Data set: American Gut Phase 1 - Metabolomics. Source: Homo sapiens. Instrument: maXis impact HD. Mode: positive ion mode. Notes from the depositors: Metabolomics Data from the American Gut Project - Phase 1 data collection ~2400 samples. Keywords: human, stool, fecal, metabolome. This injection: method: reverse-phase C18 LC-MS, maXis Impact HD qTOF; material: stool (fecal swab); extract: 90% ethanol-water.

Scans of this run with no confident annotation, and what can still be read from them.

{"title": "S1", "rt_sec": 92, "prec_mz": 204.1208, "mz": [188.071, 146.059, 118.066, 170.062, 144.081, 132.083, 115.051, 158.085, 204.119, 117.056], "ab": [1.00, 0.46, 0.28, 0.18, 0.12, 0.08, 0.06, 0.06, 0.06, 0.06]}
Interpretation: Unknown.

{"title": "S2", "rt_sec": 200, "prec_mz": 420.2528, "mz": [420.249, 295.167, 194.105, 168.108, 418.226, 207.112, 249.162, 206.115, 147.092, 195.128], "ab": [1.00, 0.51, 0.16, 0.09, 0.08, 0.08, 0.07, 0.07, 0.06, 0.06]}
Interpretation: Unknown.

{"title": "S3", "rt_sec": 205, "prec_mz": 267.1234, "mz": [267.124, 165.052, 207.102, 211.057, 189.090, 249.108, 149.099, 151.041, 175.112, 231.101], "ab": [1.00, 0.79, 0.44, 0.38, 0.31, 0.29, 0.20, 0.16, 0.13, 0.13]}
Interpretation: Mass differences fit 2 H2O to 231.101, C2H4O2 to 207.102.

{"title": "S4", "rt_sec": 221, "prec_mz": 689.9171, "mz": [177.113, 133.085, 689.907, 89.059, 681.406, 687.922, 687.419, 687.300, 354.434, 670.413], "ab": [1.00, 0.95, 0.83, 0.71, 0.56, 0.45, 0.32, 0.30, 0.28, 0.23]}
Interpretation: Fragments with one fitting formula: 89.059 C4H9O2+. Often a marker: 89.059 (polyethylene glycol unit); isomers are possible.

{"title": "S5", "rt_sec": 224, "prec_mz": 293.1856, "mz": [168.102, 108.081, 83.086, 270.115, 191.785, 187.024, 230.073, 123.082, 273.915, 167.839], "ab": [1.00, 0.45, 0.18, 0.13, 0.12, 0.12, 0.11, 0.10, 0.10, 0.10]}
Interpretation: Likely formula C16H24N2O3 ([M+H]+, ion C16H25N2O3+).
Annotated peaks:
m/z 168.102 C9H14NO2+
m/z 108.081 C7H10N+
m/z 83.086 C6H11+

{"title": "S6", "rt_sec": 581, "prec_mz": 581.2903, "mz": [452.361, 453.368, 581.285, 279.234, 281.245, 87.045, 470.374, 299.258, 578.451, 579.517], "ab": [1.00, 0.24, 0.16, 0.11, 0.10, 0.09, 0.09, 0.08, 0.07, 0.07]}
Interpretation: Fragments with one fitting formula: 87.045 C4H7O2+.
